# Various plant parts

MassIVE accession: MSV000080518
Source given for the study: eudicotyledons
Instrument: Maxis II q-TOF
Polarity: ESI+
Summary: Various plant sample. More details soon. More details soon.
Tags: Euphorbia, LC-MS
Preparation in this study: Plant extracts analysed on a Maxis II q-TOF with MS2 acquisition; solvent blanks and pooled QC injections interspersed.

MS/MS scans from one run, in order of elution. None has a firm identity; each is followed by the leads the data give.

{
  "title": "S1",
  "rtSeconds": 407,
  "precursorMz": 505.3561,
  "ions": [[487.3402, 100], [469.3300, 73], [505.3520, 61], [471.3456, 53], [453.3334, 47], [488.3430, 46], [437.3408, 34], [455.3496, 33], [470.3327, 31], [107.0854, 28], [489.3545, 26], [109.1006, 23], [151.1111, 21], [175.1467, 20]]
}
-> Ion formula probably C30H49O6+. Another ion of the same compound would help confirm this.

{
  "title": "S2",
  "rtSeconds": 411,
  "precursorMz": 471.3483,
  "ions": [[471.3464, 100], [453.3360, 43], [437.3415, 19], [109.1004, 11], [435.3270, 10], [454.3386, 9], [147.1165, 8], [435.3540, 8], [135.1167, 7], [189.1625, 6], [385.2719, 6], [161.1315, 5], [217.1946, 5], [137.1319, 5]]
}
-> Composition C30H47O4+; not identified further.

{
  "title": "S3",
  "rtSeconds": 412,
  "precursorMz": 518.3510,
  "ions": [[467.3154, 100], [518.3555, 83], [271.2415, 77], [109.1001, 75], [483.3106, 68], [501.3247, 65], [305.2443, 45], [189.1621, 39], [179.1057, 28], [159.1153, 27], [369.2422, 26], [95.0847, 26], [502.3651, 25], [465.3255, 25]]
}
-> Mass differences fit NH3 to 501.3247. No confident formula. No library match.

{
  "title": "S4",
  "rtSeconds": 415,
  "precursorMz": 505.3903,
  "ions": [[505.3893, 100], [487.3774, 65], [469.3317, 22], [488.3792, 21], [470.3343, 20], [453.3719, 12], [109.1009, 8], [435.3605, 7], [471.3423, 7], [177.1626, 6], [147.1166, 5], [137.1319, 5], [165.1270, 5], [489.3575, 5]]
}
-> Ion formula probably C31H53O5+.

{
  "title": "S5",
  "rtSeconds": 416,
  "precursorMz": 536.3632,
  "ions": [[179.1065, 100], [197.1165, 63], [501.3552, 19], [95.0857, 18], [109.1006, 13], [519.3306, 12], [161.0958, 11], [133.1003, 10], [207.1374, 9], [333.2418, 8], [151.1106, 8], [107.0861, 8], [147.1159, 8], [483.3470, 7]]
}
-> Small ions: 107.0861 C8H11+, 95.0857 C7H11+. No confident formula. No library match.

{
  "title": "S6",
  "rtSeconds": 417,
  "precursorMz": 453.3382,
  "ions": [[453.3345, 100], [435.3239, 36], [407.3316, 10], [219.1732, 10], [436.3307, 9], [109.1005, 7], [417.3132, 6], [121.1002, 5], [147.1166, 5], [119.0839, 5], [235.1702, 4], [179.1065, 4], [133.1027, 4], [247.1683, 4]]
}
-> Mass differences fit CH2O2 to 407.3316. No confident formula. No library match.

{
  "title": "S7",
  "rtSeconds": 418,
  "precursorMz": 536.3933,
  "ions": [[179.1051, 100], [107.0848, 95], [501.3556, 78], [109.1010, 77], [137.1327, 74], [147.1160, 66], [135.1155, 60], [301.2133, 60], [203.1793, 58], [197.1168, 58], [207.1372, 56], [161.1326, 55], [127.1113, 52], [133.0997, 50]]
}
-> Mass differences fit H2O + NH3 to 501.3556. Small ions: 137.1327 C10H17+, 109.1010 C8H13+. No confident formula. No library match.

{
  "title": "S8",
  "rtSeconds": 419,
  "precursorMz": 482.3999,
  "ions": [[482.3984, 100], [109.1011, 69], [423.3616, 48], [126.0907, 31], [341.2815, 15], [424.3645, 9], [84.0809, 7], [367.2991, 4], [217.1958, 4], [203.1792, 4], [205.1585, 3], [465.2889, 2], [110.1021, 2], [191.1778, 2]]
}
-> Small ions: 109.1011 C8H13+, 84.0809 C5H10N+. No confident formula. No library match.
